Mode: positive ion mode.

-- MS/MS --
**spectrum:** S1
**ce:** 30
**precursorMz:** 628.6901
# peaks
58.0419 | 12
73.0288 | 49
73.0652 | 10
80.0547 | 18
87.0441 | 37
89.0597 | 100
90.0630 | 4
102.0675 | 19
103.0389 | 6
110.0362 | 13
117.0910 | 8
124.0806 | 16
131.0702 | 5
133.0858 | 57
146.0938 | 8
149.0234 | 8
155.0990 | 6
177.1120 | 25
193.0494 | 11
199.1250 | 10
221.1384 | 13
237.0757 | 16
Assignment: Small ions: 131.0702 C6H11O3+, 117.0910 C6H13O2+, 103.0389 C4H7O3+, 89.0597 C4H9O2+, 87.0441 C4H7O2+, 73.0652 C4H9O+, 73.0288 C3H5O2+. The spectrum may be mixed. Elutes at 11.4 min.

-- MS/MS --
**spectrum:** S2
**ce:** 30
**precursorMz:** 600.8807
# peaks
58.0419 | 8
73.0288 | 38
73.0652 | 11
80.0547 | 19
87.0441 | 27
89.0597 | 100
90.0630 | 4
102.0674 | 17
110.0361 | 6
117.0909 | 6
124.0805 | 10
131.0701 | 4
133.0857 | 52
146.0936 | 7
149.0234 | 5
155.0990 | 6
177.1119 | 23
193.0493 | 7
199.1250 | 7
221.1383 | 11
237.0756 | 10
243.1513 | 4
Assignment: Small ions: 117.0909 C6H13O2+, 89.0597 C4H9O2+, 87.0441 C4H7O2+, 73.0652 C4H9O+, 73.0288 C3H5O2+. The spectrum may be mixed. Elutes at 11.3 min.

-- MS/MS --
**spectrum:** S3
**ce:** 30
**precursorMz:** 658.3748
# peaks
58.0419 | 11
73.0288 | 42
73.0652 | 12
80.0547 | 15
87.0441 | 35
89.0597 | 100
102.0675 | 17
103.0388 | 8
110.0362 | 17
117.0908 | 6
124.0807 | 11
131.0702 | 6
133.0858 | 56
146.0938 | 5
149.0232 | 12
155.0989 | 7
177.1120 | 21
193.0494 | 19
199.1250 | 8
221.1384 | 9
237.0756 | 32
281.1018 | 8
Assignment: Small ions: 131.0702 C6H11O3+, 117.0908 C6H13O2+, 103.0388 C4H7O3+, 89.0597 C4H9O2+, 87.0441 C4H7O2+, 73.0652 C4H9O+, 73.0288 C3H5O2+. The spectrum may be mixed. Elutes at 11.4 min.

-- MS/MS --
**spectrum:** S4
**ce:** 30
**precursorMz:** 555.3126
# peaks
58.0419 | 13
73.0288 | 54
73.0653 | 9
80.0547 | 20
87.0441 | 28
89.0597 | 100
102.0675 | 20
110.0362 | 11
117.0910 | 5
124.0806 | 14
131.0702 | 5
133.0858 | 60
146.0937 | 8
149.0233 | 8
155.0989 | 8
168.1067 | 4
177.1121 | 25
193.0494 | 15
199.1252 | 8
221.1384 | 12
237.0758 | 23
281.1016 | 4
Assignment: Small ions: 117.0910 C6H13O2+, 89.0597 C4H9O2+, 87.0441 C4H7O2+, 73.0653 C4H9O+, 73.0288 C3H5O2+. The spectrum may be mixed. Elutes at 11.2 min.

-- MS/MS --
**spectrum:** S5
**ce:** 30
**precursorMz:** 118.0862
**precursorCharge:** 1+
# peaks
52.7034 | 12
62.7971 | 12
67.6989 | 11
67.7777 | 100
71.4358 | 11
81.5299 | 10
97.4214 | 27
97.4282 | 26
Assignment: Tentative composition C5H12NO2+. A better scan would help confirm this. Some main peaks are unassigned, so the spectrum may be mixed. Elutes at 11.2 min.

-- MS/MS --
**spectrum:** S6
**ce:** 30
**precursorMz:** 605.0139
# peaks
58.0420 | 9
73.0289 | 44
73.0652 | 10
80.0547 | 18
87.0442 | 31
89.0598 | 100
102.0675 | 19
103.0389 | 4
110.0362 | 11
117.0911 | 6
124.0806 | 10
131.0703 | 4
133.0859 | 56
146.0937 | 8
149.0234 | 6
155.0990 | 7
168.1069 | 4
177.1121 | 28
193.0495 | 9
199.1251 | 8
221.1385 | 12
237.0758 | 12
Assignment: Small ions: 117.0911 C6H13O2+, 89.0598 C4H9O2+, 87.0442 C4H7O2+, 73.0652 C4H9O+, 73.0289 C3H5O2+. Tentative formulas, best first: C14H23O22P2+ (91% of fragment height). The spectrum may be mixed. Elutes at 11.3 min.

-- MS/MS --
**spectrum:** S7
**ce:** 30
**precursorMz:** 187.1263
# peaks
55.0548 | 5 "C4H7+"
55.9350 | 7
59.9907 | 3
83.0858 | 24 "C6H11+"
88.0216 | 100 "C3H6NS+"
90.9475 | 4
105.0481 | 5 "C3H9N2S+"
105.9347 | 3
118.9666 | 2
119.9751 | 4
123.9453 | 4
128.9509 | 3
142.0689 | 3
146.9607 | 4
163.9402 | 6
163.9644 | 2
181.9503 | 6
187.1262 | 43 "C9H19N2S+ (precursor)"
Assignment: Tentatively 3-cyclohexyl-1,1-dimethylthiourea, CN(C)C(=S)NC1CCCCC1 or a related isomer (C9H18N2S, [M+H]+). Elutes at 11.4 min.
Chance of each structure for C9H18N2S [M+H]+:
- 3-cyclohexyl-1,1-dimethylthiourea, CN(C)C(=S)NC1CCCCC1 (47%)
- something else (53%)

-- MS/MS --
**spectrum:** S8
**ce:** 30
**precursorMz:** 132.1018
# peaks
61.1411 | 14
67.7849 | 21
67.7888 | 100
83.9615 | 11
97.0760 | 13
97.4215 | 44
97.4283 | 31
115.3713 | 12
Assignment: Ion formula C6H14NO2+; adduct and structure open. A better scan would help confirm this. Some main peaks are unassigned, so the spectrum may be mixed. Elutes at 11.3 min.

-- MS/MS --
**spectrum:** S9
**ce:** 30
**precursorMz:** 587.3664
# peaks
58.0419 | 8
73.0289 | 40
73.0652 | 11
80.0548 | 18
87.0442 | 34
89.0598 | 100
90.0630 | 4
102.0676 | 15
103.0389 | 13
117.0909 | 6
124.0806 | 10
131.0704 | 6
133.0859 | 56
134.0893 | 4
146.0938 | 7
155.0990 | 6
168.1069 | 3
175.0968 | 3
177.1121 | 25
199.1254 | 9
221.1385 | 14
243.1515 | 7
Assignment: Small ions: 131.0704 C6H11O3+, 117.0909 C6H13O2+, 103.0389 C4H7O3+, 89.0598 C4H9O2+, 87.0442 C4H7O2+, 73.0652 C4H9O+, 73.0289 C3H5O2+. The spectrum may be mixed. Elutes at 11.1 min.

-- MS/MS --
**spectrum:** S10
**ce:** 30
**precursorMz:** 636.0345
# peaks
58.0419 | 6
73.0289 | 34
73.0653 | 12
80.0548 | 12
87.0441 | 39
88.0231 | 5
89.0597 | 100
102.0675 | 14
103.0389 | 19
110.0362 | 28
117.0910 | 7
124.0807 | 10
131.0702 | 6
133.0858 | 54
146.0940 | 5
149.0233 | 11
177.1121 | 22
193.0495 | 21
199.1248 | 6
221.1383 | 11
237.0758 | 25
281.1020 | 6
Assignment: Small ions: 131.0702 C6H11O3+, 117.0910 C6H13O2+, 103.0389 C4H7O3+, 89.0597 C4H9O2+, 87.0441 C4H7O2+, 73.0653 C4H9O+, 73.0289 C3H5O2+. The spectrum may be mixed. Elutes at 11.4 min.

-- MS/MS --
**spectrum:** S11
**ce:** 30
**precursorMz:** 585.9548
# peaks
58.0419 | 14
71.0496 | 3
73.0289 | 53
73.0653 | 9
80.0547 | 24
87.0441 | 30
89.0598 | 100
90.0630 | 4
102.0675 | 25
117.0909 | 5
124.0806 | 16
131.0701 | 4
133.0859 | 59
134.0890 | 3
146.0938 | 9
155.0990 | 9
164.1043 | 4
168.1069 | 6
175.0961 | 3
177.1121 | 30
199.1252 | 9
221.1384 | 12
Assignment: Small ions: 117.0909 C6H13O2+, 89.0598 C4H9O2+, 87.0441 C4H7O2+, 73.0653 C4H9O+, 73.0289 C3H5O2+. The spectrum may be mixed. Elutes at 11.1 min.

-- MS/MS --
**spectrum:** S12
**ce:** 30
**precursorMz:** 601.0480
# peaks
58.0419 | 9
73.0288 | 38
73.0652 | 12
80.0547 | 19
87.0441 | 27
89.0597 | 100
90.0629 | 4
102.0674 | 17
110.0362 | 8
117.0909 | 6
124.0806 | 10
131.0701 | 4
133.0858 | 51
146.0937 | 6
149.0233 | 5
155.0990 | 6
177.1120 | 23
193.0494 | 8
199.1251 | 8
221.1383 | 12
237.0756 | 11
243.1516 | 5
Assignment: Small ions: 117.0909 C6H13O2+, 89.0597 C4H9O2+, 87.0441 C4H7O2+, 73.0652 C4H9O+, 73.0288 C3H5O2+. The spectrum may be mixed. Elutes at 11.3 min.

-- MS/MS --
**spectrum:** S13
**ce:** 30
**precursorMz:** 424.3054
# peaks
59.0498 | 16 "C3H7O+"
95.0854 | 5 "C7H11+"
107.0855 | 6 "C8H11+"
117.0911 | 6 "C6H13O2+"
159.1167 | 6 "C12H15+"
209.1335 | 5
211.1477 | 8 "C16H19+"
225.1638 | 5 "C17H21+"
227.1428 | 7 "C16H19O+"
229.1594 | 5 "C16H21O+"
253.1587 | 5
277.1950 | 5 "C21H25+"
283.2055 | 5
317.2264 | 7
335.2371 | 44 "C24H31O+"
336.2407 | 6
353.2476 | 98 "C24H33O2+"
354.2506 | 12
371.2583 | 100 "C24H35O3+"
372.2616 | 12
389.2680 | 12 "C24H37O4+"
424.3060 | 47 "C24H42NO5+ (precursor)"
Assignment: [M+NH4]+ of C24H38O5; probably 3-Dehydrocholic acid, CC(CCC(=O)O)C1CCC2C3C(O)CC4CC(=O)CCC4(C)C3CC(O)C12C or a near isomer. Elutes at 11.1 min.
Chance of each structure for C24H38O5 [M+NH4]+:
- 3-Dehydrocholic acid, CC(CCC(=O)O)C1CCC2C3C(O)CC4CC(=O)CCC4(C)C3CC(O)C12C (20%)
- something else (80%)

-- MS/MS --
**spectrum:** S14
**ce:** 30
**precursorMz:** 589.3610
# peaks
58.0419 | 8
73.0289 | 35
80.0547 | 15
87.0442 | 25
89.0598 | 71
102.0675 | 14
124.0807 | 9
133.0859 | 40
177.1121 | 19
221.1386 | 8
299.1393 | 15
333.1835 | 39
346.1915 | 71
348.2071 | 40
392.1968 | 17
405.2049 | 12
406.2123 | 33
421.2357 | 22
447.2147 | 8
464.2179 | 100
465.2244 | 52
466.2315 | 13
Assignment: Small ions: 89.0598 C4H9O2+, 87.0442 C4H7O2+, 73.0289 C3H5O2+. The spectrum may be mixed. Elutes at 11.1 min.

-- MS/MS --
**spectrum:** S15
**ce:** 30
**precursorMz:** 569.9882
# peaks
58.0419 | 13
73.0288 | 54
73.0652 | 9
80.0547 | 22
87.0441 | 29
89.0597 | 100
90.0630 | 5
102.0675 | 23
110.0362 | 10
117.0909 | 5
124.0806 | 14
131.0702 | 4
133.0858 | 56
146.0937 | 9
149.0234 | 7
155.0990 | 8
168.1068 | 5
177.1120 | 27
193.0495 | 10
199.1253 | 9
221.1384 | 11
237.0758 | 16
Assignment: Small ions: 117.0909 C6H13O2+, 89.0597 C4H9O2+, 87.0441 C4H7O2+, 73.0652 C4H9O+, 73.0288 C3H5O2+. Tentative formulas, best first: C13H18NO20P2+ (83% of fragment height). The spectrum may be mixed. Elutes at 11.3 min.

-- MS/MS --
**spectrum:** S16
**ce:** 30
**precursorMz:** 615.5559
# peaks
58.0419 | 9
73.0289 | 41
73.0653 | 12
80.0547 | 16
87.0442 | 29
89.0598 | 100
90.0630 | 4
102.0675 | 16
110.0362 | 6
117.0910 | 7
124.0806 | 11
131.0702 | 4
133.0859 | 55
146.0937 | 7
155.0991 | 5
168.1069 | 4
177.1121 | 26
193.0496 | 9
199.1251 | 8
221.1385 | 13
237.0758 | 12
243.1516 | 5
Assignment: Small ions: 117.0910 C6H13O2+, 89.0598 C4H9O2+, 87.0442 C4H7O2+, 73.0653 C4H9O+, 73.0289 C3H5O2+. The spectrum may be mixed. Elutes at 11.3 min.

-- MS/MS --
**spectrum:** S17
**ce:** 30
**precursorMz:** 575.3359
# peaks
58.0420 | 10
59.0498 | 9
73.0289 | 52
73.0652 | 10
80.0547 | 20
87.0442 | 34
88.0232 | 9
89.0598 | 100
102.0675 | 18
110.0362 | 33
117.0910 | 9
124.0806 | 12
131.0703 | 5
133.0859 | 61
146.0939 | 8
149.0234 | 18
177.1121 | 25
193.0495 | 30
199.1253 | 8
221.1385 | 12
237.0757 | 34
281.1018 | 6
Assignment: Small ions: 131.0703 C6H11O3+, 117.0910 C6H13O2+, 89.0598 C4H9O2+, 87.0442 C4H7O2+, 73.0652 C4H9O+, 73.0289 C3H5O2+, 59.0498 C3H7O+. The spectrum may be mixed. Elutes at 11.5 min.

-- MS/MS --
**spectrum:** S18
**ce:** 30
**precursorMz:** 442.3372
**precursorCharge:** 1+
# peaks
57.0341 | 7 "C3H5O+"
59.0497 | 100 "C3H7O+"
73.0289 | 2
87.0442 | 2
89.0598 | 3
110.0363 | 2
115.0751 | 2
117.0909 | 37 "C6H13O2+"
175.1327 | 18 "C9H19O3+"
233.1745 | 9 "C12H25O4+"
251.1859 | 3
371.2580 | 5
389.2696 | 2
425.3105 | 29 "C21H45O8+"
426.3141 | 2
Assignment: Likely PPG (7), CC(O)COC(C)COC(C)COC(C)COC(C)COC(C)COC(C)CO (C21H44O8, [M+NH4]+). Elutes at 11.2 min.
Chance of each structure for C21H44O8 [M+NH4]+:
- PPG (7), CC(O)COC(C)COC(C)COC(C)COC(C)COC(C)COC(C)CO (85%)
- CC(O)COCC(C)OCC(C)OCC(C)OCC(C)OCC(C)OCC(C)O (3%)
- something else (12%)

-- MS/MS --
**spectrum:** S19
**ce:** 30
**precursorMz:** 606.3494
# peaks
58.0419 | 7
73.0289 | 28 "C3H5O2+"
73.0653 | 6 "C4H9O+"
80.0547 | 9
87.0442 | 26 "C4H7O2+"
88.0232 | 8
89.0598 | 68
102.0675 | 9
103.0389 | 13 "C4H7O3+"
110.0362 | 31 "C6H6O2+•"
133.0859 | 34
148.0757 | 35 "C9H10NO+"
149.0234 | 6 "C8H5O3+"
166.0863 | 100 "C9H12NO2+"
177.1121 | 15
180.1019 | 26 "C10H14NO2+"
193.0497 | 11 "C10H9O4+"
221.1386 | 6
273.1598 | 7 "C16H21N2O2+"
291.1704 | 48 "C16H23N2O3+"
303.1702 | 16 "C17H23N2O3+"
305.1497 | 8 "C16H21N2O4+"
Assignment: Tentative composition C30H48N5O8+. The call may need more than this one scan. The spectrum may be mixed. Elutes at 11.4 min.

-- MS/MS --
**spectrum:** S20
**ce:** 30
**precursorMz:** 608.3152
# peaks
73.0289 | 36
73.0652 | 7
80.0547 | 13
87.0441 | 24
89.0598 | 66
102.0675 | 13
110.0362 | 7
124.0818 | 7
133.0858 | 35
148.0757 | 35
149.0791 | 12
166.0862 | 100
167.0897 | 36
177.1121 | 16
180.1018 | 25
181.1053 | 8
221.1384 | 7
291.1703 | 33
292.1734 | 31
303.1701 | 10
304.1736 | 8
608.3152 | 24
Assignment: Ion formula C33H43N4O7+; adduct and structure open. The selected precursor is its M+1 isotope peak. The spectrum may be mixed. Elutes at 11.4 min.

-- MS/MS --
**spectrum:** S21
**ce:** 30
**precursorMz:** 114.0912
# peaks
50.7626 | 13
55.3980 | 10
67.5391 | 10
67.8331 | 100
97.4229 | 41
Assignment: Tentative composition C6H12NO+. A better scan would help confirm this. Some main peaks are unassigned, so the spectrum may be mixed. Elutes at 11.2 min.

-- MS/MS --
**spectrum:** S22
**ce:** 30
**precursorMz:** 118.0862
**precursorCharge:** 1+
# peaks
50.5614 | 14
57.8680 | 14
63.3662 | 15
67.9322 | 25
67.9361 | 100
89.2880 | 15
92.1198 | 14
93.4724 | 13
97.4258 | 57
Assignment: Ion formula C5H12NO2+; adduct and structure open. Some main peaks are unassigned, so the spectrum may be mixed. Elutes at 11.4 min.

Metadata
MS platform: Thermo Scientific Q Exactive Plus
